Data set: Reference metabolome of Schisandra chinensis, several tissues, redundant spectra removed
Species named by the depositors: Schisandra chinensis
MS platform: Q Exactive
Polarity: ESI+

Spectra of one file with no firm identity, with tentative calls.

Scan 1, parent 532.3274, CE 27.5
69.034 / 33 C4H5O+, 81.071 / 69 C6H9+, 95.086 / 25 C7H11+,
105.070 / 27 C8H9+, 109.065 / 88 C7H9O+, 137.060 / 72 C8H9O2+,
139.075 / 25 C8H11O2+, 157.101 / 31 C12H13+, 325.216 / 85 C22H29O2+,
339.159 / 52, 399.180 / 34, 437.195 / 100,
479.279 / 42 C30H39O5+ (loss of 2 H2O + NH3), 497.218 / 35
ID: Ion formula probably C30H46NO7+.

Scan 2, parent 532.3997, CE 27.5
55.055 / 40 C4H7+, 67.055 / 37 C5H7+, 81.070 / 57 C6H9+,
93.071 / 57 C7H9+, 95.086 / 58 C7H11+, 107.086 / 57 C8H11+,
131.085 / 38 C10H11+, 133.102 / 47 C10H13+, 145.102 / 53 C11H13+,
173.096 / 42 C12H13O+, 195.003 / 79, 451.320 / 100,
514.297 / 40, 532.397 / 87 precursor
ID: Ion formula probably C32H54NO5+.

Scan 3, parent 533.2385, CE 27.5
69.034 / 20 C4H5O+, 81.071 / 25 C6H9+, 95.086 / 21 C7H11+,
105.070 / 18 C8H9+, 123.081 / 18 C8H11O+, 137.060 / 32 C8H9O2+,
145.065 / 28 C10H9O+, 237.128 / 32 C17H17O+, 247.112 / 20 C18H15O+,
265.122 / 37 C18H17O2+, 283.133 / 26 C18H19O3+, 421.200 / 100,
451.212 / 20 C27H31O6+ (loss of CH6O4), 497.217 / 34 C28H33O8+ (loss of 2 H2O)
ID: Likely formula C28H36O10 ([M+H]+, ion C28H37O10+).
